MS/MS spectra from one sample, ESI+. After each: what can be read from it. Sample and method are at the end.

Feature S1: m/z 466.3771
m/z 57.0703 (38) "C4H9+"; m/z 59.0497 (4); m/z 63.9037 (2); m/z 71.0859 (42) "C5H11+"; m/z 73.0286 (52) "C3H5O2+"
m/z 85.1014 (24) "C6H13+"; m/z 87.0441 (13) "C4H7O2+"; m/z 89.0598 (100); m/z 90.0632 (3); m/z 103.0390 (5) "C4H7O3+"
m/z 107.9663 (2); m/z 133.0859 (69); m/z 151.0960 (3); m/z 164.8147 (2); m/z 177.1123 (12)
m/z 239.1490 (64) "C10H23O6+"; m/z 267.1436 (5) "C11H23O7+"; m/z 272.9921 (2); m/z 390.1847 (3); m/z 421.3523 (8) "C23H49O6+ loss of CH3NO"
m/z 440.0835 (2); m/z 447.3435 (4)
What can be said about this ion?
Likely formula C24H48O7 ([M+NH4]+, ion C24H52NO7+). Class: Carboxylic acids and derivatives. tR 165 s.
Ranked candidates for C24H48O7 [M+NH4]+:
CCCCCCCCCCCCCC(=O)OCCOCCOCCOCCOCCO 0.07
CCCCCCCCCCCCCOCCOCCOCCOCCOCCOC=O (in silico) 0.07
CCCCCCCCCCCCOCCOCCOCCOCCOCCOC(C)=O 0.04
none of these 0.82

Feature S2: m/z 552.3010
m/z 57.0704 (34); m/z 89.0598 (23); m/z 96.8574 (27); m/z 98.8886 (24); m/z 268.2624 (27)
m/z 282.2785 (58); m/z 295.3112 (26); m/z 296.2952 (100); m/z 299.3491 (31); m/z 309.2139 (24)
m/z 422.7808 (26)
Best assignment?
Tentative formulas, best first: C25H46NO12+ 0.19. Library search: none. tR 170 s.

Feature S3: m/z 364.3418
m/z 57.0703 (20) "C4H9+"; m/z 59.0497 (3); m/z 69.0451 (6); m/z 71.0858 (18) "C5H11+"; m/z 73.0287 (9) "C3H5O2+"
m/z 85.1012 (15) "C6H13+"; m/z 89.0597 (100); m/z 107.0702 (7) "C4H11O3+"; m/z 133.0860 (17); m/z 151.0966 (100) "C6H15O4+"
m/z 152.1005 (3); m/z 347.3159 (3)
Annotation?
Likely 2-[2-(2-tetradecoxyethoxy)ethoxy]ethanol, CCCCCCCCCCCCCCOCCOCCOCCO or a close isomer (C20H42O4, [M+NH4]+). Class: Organooxygen compounds. tR 166 s.
Ranked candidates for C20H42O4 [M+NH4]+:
2-[2-(2-tetradecoxyethoxy)ethoxy]ethanol, CCCCCCCCCCCCCCOCCOCCOCCO 0.71
none of these 0.29

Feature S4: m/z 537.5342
m/z 281.2946 (29) "C18H37N2+"; m/z 282.2783 (100) "C18H36NO+"; m/z 283.2822 (9); m/z 299.3049 (24) "C18H39N2O+"
What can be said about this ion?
[M+H]+ of C34H68N2O2; a weak lead is N-[2-(hexadecanoylamino)ethyl]hexadecanamide, CCCCCCCCCCCCCCCC(=O)NCCNC(=O)CCCCCCCCCCCCCCC or something close to it. Class: Fatty Acyls. tR 163 s.
Ranked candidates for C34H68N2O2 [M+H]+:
N-[2-(hexadecanoylamino)ethyl]hexadecanamide, CCCCCCCCCCCCCCCC(=O)NCCNC(=O)CCCCCCCCCCCCCCC 0.40
none of these 0.60

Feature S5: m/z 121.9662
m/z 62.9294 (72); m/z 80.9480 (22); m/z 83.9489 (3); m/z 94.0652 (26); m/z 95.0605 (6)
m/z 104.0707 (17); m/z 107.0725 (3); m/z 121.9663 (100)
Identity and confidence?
No confident formula. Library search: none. tR 171 s.

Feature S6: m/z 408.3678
m/z 57.0703 (33) "C4H9+"; m/z 69.0450 (2); m/z 69.0703 (2); m/z 71.0858 (23) "C5H11+"; m/z 73.0287 (3)
m/z 83.0860 (3); m/z 85.1012 (15) "C6H13+"; m/z 87.0441 (4); m/z 89.0597 (100); m/z 100.0760 (3)
m/z 107.0704 (8) "C4H11O3+"; m/z 133.0859 (42); m/z 141.0753 (2); m/z 151.0969 (4); m/z 156.1384 (14) "C9H18NO+"
m/z 177.1120 (9); m/z 195.1228 (47) "C8H19O5+"; m/z 391.3417 (19) "C22H47O5+ loss of NH3"
What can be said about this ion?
[M+NH4]+ of C22H46O5; a weak lead is 2-[2-[2-(2-tetradecoxyethoxy)ethoxy]ethoxy]ethanol, CCCCCCCCCCCCCCOCCOCCOCCOCCO or something close to it. Class: Organooxygen compounds. tR 168 s.
Ranked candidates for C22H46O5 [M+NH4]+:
2-[2-[2-(2-tetradecoxyethoxy)ethoxy]ethoxy]ethanol, CCCCCCCCCCCCCCOCCOCCOCCOCCO 0.69
none of these 0.31

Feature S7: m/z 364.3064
m/z 57.0703 (24) "C4H9+"; m/z 69.0451 (12); m/z 71.0857 (23) "C5H11+"; m/z 73.0286 (100) "C3H5O2+"; m/z 85.1013 (15) "C6H13+"
m/z 89.0597 (79); m/z 97.1012 (3); m/z 99.1165 (3); m/z 107.0701 (6) "C4H11O3+"; m/z 133.0857 (25)
m/z 151.0965 (80) "C6H15O4+"; m/z 152.0999 (2); m/z 161.0803 (2); m/z 179.0910 (7) "C7H15O5+"; m/z 319.2836 (8) "C18H39O4+ loss of CH3NO"
Which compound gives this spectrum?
Likely 2-[2-(2-dodecoxyethoxy)ethoxy]ethyl formate, CCCCCCCCCCCCOCCOCCOCCOC=O or a close isomer (C19H38O5, [M+NH4]+). Class: Carboxylic acids and derivatives. tR 165 s.
Ranked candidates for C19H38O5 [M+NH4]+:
2-[2-(2-dodecoxyethoxy)ethoxy]ethyl formate, CCCCCCCCCCCCOCCOCCOCCOC=O 0.72
none of these 0.28

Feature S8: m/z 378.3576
m/z 55.0546 (3); m/z 57.0703 (46) "C4H9+"; m/z 58.0736 (2); m/z 69.0452 (2); m/z 71.0858 (22) "C5H11+"
m/z 73.0287 (13) "C3H5O2+"; m/z 81.0702 (2); m/z 85.1014 (14) "C6H13+"; m/z 87.0441 (16) "C4H7O2+"; m/z 89.0597 (100)
m/z 90.0633 (9); m/z 97.0648 (3); m/z 107.0702 (5) "C4H11O3+"; m/z 133.0858 (31); m/z 151.0965 (46) "C6H15O4+"
m/z 156.1378 (17) "C9H18NO+"; m/z 175.0968 (2); m/z 177.1126 (2); m/z 195.1229 (21); m/z 196.1260 (4)
m/z 205.0984 (2); m/z 255.2320 (22); m/z 333.3066 (2)
What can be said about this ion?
[M+NH4]+ of C21H44O4; a weak lead is 2-[2-(2-pentadecoxyethoxy)ethoxy]ethanol, CCCCCCCCCCCCCCCOCCOCCOCCO or something close to it. Class: Organooxygen compounds. tR 163 s.
Ranked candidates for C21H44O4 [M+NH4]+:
2-[2-(2-pentadecoxyethoxy)ethoxy]ethanol, CCCCCCCCCCCCCCCOCCOCCOCCO 0.50
none of these 0.50

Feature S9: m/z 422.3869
m/z 57.0703 (97) "C4H9+"; m/z 69.0451 (7); m/z 69.0702 (3); m/z 71.0858 (62) "C5H11+"; m/z 73.0286 (59) "C3H5O2+"
m/z 73.0650 (3); m/z 79.0403 (3); m/z 83.0856 (5) "C6H11+"; m/z 85.1012 (25) "C6H13+"; m/z 87.0441 (24) "C4H7O2+"
m/z 89.0597 (100); m/z 89.9402 (2); m/z 95.0852 (3); m/z 99.0799 (3); m/z 100.0753 (5)
m/z 101.0596 (4); m/z 103.0387 (4) "C4H7O3+"; m/z 107.0700 (3); m/z 109.1010 (6) "C8H13+"; m/z 113.0962 (3)
m/z 127.1118 (24) "C8H15O+"; m/z 133.0860 (52); m/z 149.0234 (50); m/z 151.0971 (3); m/z 156.1384 (60) "C9H18NO+"
m/z 163.0967 (5) "C7H15O4+"; m/z 171.1377 (18) "C10H19O2+"; m/z 172.1413 (16); m/z 177.1121 (7); m/z 195.1225 (67) "C8H19O5+"
m/z 220.2188 (4); m/z 223.1170 (10); m/z 316.0623 (3); m/z 329.1186 (4); m/z 377.3262 (23) "C21H45O5+ loss of C2H7N"
What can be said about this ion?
Ion formula probably C23H52NO5+. This scan alone may not settle the call. tR 164 s.

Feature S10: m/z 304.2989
m/z 57.0703 (3) "C4H9+"; m/z 58.0655 (3) "C3H8N+"; m/z 71.0857 (1) "C5H11+"; m/z 80.0496 (21) "C5H6N+"; m/z 85.1013 (1)
m/z 90.9766 (1); m/z 91.0542 (6) "C7H7+"; m/z 109.1011 (1); m/z 113.0597 (3); m/z 181.0089 (1)
m/z 182.1175 (12); m/z 212.2367 (2) "C14H30N+ loss of C7H8"; m/z 287.2378 (1); m/z 304.2993 (100) "C21H38N+ precursor"
Best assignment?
[M]+ of C21H38N; a weak lead is Benzododecinium, CCCCCCCCCCCC[N+](C)(C)Cc1ccccc1 or something close to it. tR 163 s.
Ranked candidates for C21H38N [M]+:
Benzododecinium, CCCCCCCCCCCC[N+](C)(C)Cc1ccccc1 0.49
Cetylpyridinium, CCCCCCCCCCCCCCCC[n+]1ccccc1 0.10
none of these 0.41

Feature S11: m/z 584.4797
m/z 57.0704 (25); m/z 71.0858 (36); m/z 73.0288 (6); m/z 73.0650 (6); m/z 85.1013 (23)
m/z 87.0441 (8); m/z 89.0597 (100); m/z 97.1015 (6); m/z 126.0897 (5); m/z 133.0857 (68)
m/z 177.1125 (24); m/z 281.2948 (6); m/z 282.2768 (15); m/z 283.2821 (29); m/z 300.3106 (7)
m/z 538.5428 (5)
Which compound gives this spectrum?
No confident formula. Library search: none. tR 167 s.

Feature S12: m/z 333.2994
m/z 57.0703 (32) "C4H9+"; m/z 58.0657 (3); m/z 59.0496 (8) "C3H7O+"; m/z 71.0858 (36) "C5H11+"; m/z 80.9484 (2)
m/z 85.1012 (20) "C6H13+"; m/z 87.0442 (10) "C4H7O2+"; m/z 89.0597 (100); m/z 91.0541 (11) "C7H7+"; m/z 107.0703 (7) "C4H11O3+"
m/z 109.1012 (2); m/z 133.0857 (18); m/z 149.0595 (4); m/z 150.0631 (3); m/z 151.0965 (40) "C6H15O4+"
m/z 211.9955 (2); m/z 240.2699 (3)
What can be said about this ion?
[M+H]+ of C19H40O4; a weak lead is 2-[2-(2-tridecoxyethoxy)ethoxy]ethanol, CCCCCCCCCCCCCOCCOCCOCCO or something close to it. Class: Organooxygen compounds. tR 163 s.
Ranked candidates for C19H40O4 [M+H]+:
2-[2-(2-tridecoxyethoxy)ethoxy]ethanol, CCCCCCCCCCCCCOCCOCCOCCO 0.37
2-[2-[2-(11-methyldodecoxy)ethoxy]ethoxy]ethanol, CC(C)CCCCCCCCCCOCCOCCOCCO 0.04
none of these 0.59

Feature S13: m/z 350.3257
m/z 57.0703 (20) "C4H9+"; m/z 71.0858 (20) "C5H11+"; m/z 73.0286 (3); m/z 85.1012 (14) "C6H13+"; m/z 89.0597 (93)
m/z 90.0628 (2); m/z 107.0701 (5) "C4H11O3+"; m/z 133.0859 (16); m/z 151.0965 (100) "C6H15O4+"; m/z 152.0998 (4)
m/z 333.3006 (3)
What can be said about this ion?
[M+NH4]+ of C19H40O4; a weak lead is 2-[2-(2-tridecoxyethoxy)ethoxy]ethanol, CCCCCCCCCCCCCOCCOCCOCCO or something close to it. Class: Organooxygen compounds. tR 162 s.
Ranked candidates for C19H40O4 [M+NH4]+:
2-[2-(2-tridecoxyethoxy)ethoxy]ethanol, CCCCCCCCCCCCCOCCOCCOCCO 0.59
2-[2-[2-(11-methyldodecoxy)ethoxy]ethoxy]ethanol, CC(C)CCCCCCCCCCOCCOCCOCCO 0.07
none of these 0.34

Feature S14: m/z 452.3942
m/z 57.0703 (23) "C4H9+"; m/z 71.0858 (23) "C5H11+"; m/z 85.1012 (19) "C6H13+"; m/z 89.0597 (100); m/z 107.0705 (2)
m/z 133.0859 (59); m/z 151.0965 (4) "C6H15O4+"; m/z 177.1119 (10); m/z 195.1229 (2); m/z 239.1487 (30) "C10H23O6+"
m/z 435.3675 (13) "C24H51O6+ loss of NH3"; m/z 447.3476 (5)
Identity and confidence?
Likely CCCCCCCCCCCCCCOCCOCCOCCOCCOCCO or a close isomer (C24H50O6, [M+NH4]+). Class: Organooxygen compounds. tR 167 s.
Ranked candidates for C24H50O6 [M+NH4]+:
CCCCCCCCCCCCCCOCCOCCOCCOCCOCCO 0.73
none of these 0.27

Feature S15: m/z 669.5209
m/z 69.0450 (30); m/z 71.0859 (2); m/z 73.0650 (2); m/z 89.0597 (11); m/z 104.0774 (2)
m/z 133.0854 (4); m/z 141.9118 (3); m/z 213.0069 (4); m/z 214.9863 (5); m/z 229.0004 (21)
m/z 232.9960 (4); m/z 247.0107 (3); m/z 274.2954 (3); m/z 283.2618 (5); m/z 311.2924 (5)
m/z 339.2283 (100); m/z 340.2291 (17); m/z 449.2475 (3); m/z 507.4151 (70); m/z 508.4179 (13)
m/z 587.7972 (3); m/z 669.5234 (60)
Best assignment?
No confident formula. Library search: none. tR 162 s.

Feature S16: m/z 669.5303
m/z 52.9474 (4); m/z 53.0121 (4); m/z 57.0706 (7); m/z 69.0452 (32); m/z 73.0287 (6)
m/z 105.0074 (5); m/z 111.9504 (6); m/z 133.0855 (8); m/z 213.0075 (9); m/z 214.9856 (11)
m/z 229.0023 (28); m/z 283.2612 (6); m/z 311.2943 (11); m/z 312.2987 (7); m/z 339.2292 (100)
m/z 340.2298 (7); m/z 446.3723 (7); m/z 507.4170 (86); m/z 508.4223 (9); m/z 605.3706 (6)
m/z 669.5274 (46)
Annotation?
No confident formula. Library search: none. tR 174 s.

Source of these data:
MS platform: Q Exactive
Run type: blank
Project: SEED - Fpr1
Keywords: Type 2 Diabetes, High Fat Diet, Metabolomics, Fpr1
